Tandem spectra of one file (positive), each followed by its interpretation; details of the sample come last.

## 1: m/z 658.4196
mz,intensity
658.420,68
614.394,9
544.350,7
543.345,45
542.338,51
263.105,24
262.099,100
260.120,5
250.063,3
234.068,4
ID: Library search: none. Formula candidates: C40H56N3O5+, score 0.12. Retention time: 469 s.

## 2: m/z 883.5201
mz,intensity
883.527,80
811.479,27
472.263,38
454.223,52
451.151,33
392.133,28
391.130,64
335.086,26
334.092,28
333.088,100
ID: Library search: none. No confident formula. Retention time: 474 s.

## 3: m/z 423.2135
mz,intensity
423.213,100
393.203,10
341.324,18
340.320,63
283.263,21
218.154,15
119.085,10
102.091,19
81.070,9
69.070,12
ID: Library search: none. No confident formula. Neutral losses: CH2O to 393.203. Low-mass fragments fit 119.085 C9H11+, 102.091 C5H12NO+, 81.070 C6H9+, 69.070 C5H9+. Retention time: 476 s.

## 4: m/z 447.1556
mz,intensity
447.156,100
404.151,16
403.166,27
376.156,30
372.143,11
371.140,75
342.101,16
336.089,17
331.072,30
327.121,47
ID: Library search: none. No confident formula. Neutral losses: HNCO to 404.151, CO2 to 403.166. Retention time: 477 s.

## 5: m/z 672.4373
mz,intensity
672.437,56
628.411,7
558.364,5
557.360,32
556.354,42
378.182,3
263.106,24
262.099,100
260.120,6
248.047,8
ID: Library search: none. Formula candidates: C39H63NO6P+, score 0.41. Retention time: 477 s.

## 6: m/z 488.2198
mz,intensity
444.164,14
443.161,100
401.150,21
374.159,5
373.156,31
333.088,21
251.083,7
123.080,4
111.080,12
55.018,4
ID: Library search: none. Formula candidates: C26H35NO6P+, score 0.10. Neutral losses: C2H7N to 443.161. Low-mass fragments fit 111.080 C7H11O+. Retention time: 479 s.

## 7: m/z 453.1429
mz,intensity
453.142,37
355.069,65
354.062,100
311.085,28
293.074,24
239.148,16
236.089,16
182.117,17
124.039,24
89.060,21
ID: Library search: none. No confident formula. Low-mass fragments fit 124.039 C6H6NO2+, 89.060 C4H9O2+. Often a marker: 89.060 (polyethylene glycol unit); isomers are possible. Retention time: 480 s.

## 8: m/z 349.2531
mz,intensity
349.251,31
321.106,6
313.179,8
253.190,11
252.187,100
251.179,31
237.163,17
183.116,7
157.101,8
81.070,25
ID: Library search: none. Formula candidates: C25H33O+, score 0.76. Assuming C25H33O+: fragment formulas: 251.179 C19H23+, 237.163 C18H21+, 183.116 C14H15+, 157.101 C12H13+, 81.070 C6H9+. Retention time: 484 s.

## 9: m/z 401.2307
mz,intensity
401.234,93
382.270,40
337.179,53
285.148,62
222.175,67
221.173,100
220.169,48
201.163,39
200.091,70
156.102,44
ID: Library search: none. No confident formula. Low-mass fragments fit 156.102 C8H14NO2+. Retention time: 485 s.

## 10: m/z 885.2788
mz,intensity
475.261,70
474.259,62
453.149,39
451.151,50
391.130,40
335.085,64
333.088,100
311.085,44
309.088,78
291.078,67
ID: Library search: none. No confident formula. Retention time: 485 s.

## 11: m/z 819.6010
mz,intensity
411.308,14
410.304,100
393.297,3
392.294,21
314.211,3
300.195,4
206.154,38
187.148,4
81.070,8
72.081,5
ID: Ion formula probably C54H79N2O4+. This ion alone may not settle the call. Retention time: 487 s.
Peaks:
  72.081 = C4H10N+
  81.070 = C6H9+
  206.154 = C13H20NO+
  392.294 = C27H38NO+
  410.304 = C27H40NO2+

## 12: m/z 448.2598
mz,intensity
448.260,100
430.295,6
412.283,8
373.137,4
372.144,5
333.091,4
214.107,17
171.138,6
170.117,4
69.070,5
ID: Ion formula probably C27H39KNO2+. This ion alone may not settle the call. Retention time: 488 s.

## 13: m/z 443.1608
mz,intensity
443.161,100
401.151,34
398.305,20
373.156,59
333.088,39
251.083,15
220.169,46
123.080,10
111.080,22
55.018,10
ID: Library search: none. Formula candidates: C23H24FN2O6+, score 0.28. Neutral losses: C2H2O to 401.151. Low-mass fragments fit 123.080 C8H11O+, 111.080 C7H11O+, 55.018 C3H3O+. Retention time: 489 s.

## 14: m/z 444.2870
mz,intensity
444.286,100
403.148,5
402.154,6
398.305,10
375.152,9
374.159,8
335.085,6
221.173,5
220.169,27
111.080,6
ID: Ion formula probably C28H39NNaO2+. This ion alone may not settle the call. Retention time: 489 s.

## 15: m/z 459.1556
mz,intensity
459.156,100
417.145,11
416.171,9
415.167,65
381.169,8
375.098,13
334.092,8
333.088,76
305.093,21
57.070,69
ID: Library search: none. Formula candidates: C24H28O7P+, score 0.84. Assuming C24H28O7P+: fragment formulas: 417.145 C22H26O6P+, 415.167 C23H28O5P+, 375.098 C19H20O6P+, 333.088 C17H18O5P+, 305.093 C16H18O4P+, 57.070 C4H9+. Neutral losses: C2H2O to 417.145, CO2 to 415.167. Retention time: 492 s.

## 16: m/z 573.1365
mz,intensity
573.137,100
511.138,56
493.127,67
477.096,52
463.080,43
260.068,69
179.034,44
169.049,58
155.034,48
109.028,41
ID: Likely Xanthoquinodin A1, COC(=O)C12Oc3cc4c(c(O)c3C(O)=C1C(=O)CCC2O)C1C=CC2(C4)C(=O)c3cc(C)cc(O)c3C(O)=C2C1=O or a close isomer (C31H24O11, [M+H]+). Retention time: 494 s.
Chance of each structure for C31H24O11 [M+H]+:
  Xanthoquinodin A1, COC(=O)C12Oc3cc4c(c(O)c3C(O)=C1C(=O)CCC2O)C1C=CC2(C4)C(=O)c3cc(C)cc(O)c3C(O)=C2C1=O 32%
  Xanthoquinodin B9, COC(=O)C12Oc3c(c(O)cc4c3C3C=CC5(C4)C(=O)c4cc(C)cc(O)c4C(O)=C5C3=O)C(O)=C1C(=O)CCC2O 5%
  something else 63%
Peaks:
  109.028 = C6H5O2+
  155.034 = C7H7O4+
  169.049 = C8H9O4+
  179.034 = C9H7O4+
  260.068 = C14H12O5+•
  463.080 = C28H15O7+
  477.096 = C29H17O7+
  493.127 = C30H21O7+
  511.138 = C30H23O8+
  573.137 = C31H25O11+ (precursor)

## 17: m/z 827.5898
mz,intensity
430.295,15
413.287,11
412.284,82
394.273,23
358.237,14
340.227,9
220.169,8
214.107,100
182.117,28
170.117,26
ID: Ion formula probably C52H79N2O6+. This ion alone may not settle the call. Retention time: 495 s.
Peaks:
  170.117 = C9H16NO2+
  182.117 = C10H16NO2+
  214.107 = C10H16NO4+
  220.169 = C14H22NO+
  340.227 = C22H30NO2+
  358.237 = C22H32NO3+
  394.273 = C26H36NO2+
  412.284 = C26H38NO3+
  430.295 = C26H40NO4+

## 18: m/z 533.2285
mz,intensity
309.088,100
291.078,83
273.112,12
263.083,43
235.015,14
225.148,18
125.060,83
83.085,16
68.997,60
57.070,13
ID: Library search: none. No confident formula. Low-mass fragments fit 125.060 C7H9O2+, 83.085 C6H11+, 57.070 C4H9+. Retention time: 496 s.

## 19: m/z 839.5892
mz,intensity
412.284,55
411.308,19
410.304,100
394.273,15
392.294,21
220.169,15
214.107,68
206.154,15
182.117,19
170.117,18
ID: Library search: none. No confident formula. Low-mass fragments fit 170.117 C9H16NO2+. Retention time: 497 s.

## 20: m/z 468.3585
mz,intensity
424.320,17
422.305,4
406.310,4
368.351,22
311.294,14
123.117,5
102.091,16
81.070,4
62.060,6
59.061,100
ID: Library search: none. Formula candidates: C29H46N3O2+, score 0.14. Low-mass fragments fit 123.117 C9H15+, 102.091 C5H12NO+, 62.060 C2H8NO+, 59.061 C2H7N2+. Retention time: 497 s.

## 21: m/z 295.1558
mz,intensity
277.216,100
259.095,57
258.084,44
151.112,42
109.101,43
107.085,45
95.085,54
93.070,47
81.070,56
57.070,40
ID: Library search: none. No confident formula. Low-mass fragments fit 151.112 C10H15O+, 109.101 C8H13+, 107.085 C8H11+, 95.085 C7H11+, 93.070 C7H9+, 81.070 C6H9+, 57.070 C4H9+. Retention time: 499 s.

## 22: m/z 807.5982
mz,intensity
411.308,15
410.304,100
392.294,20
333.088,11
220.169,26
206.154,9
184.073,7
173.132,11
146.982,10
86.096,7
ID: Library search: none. No confident formula. Low-mass fragments fit 173.132 C13H17+, 86.096 C5H12N+. Retention time: 500 s.

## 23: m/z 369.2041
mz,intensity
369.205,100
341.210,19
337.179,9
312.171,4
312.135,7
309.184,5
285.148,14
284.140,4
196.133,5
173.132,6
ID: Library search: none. Formula candidates: C23H29O4+, score 0.19. Neutral losses: CO to 341.210, CH4O to 337.179, C2H4O2 to 309.184. Low-mass fragments fit 173.132 C13H17+. Retention time: 502 s.

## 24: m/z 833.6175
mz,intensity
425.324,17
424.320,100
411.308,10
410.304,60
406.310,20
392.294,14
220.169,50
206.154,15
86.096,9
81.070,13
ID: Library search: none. No confident formula. Low-mass fragments fit 86.096 C5H12N+, 81.070 C6H9+. Retention time: 504 s.

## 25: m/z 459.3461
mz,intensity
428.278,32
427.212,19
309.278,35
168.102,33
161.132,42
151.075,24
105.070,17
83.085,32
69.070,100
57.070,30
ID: Ion formula C29H47O4+; adduct and structure open. This scan alone may not settle the call. Retention time: 507 s.
Peaks:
  57.070 = C4H9+
  69.070 = C5H9+
  83.085 = C6H11+
  105.070 = C8H9+
  151.075 = C9H11O2+
  161.132 = C12H17+
  309.278 = C20H37O2+

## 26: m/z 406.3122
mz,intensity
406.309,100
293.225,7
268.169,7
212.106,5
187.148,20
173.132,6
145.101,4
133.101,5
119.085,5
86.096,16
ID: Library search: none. No confident formula. Low-mass fragments fit 173.132 C13H17+, 145.101 C11H13+, 133.101 C10H13+, 119.085 C9H11+, 86.096 C5H12N+. Often a marker: 86.096 (leucine or isoleucine immonium); isomers are possible. Retention time: 508 s.

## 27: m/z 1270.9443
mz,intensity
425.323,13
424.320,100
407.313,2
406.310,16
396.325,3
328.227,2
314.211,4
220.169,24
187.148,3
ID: Ion formula probably C78H128NO12+. This ion alone may not settle the call. Retention time: 509 s.
Peaks:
  220.169 = C14H22NO+
  406.310 = C28H40NO+
  424.320 = C28H42NO2+

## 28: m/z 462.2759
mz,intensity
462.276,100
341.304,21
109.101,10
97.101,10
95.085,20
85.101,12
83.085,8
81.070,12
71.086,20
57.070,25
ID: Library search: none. Formula candidates: C26H41NO4P+, score 0.15. Low-mass fragments fit 109.101 C8H13+, 97.101 C7H13+, 95.085 C7H11+, 85.101 C6H13+, 83.085 C6H11+, 81.070 C6H9+, 71.086 C5H11+, 57.070 C4H9+. Retention time: 518 s.

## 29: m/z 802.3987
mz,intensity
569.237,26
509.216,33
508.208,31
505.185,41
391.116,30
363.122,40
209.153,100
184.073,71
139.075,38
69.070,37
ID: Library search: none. No confident formula. Low-mass fragments fit 69.070 C5H9+. Retention time: 521 s.

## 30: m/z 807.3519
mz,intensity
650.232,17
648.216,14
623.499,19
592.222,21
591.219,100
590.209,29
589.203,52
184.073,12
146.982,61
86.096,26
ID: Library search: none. No confident formula. Low-mass fragments fit 86.096 C5H12N+. Retention time: 521 s.

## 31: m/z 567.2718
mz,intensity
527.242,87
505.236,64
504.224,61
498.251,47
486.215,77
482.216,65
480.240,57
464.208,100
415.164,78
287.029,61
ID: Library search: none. No confident formula. Retention time: 522 s.

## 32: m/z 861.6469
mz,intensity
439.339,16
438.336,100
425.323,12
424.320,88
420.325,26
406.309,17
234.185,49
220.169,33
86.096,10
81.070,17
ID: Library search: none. No confident formula. Low-mass fragments fit 86.096 C5H12N+, 81.070 C6H9+. Retention time: 523 s.

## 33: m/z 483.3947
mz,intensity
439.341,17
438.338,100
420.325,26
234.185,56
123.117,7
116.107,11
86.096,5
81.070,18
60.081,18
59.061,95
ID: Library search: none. Formula candidates: C31H51N2O2+, score 0.24. Neutral losses: C2H7N to 438.338. Low-mass fragments fit 123.117 C9H15+, 116.107 C6H14NO+, 86.096 C5H12N+, 81.070 C6H9+, 60.081 C3H10N+, 59.061 C2H7N2+. Retention time: 524 s.

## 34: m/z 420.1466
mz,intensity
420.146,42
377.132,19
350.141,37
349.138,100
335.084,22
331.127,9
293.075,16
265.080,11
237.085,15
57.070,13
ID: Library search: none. No confident formula. Low-mass fragments fit 57.070 C4H9+. Retention time: 531 s.

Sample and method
Sample origin: Alternaria
Instrument: Q Exactive
Preparation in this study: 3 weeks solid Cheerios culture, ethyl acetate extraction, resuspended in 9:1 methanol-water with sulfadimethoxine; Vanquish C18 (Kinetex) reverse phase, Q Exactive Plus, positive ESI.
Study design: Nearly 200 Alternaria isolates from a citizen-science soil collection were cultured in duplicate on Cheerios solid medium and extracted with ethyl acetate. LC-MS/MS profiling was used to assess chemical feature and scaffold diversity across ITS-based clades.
Material: fungal culture extract
Extract: ethyl acetate
Method: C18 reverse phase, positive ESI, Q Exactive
Time: 3 weeks
Data set: Chemical and Genetic Fungal Diversity
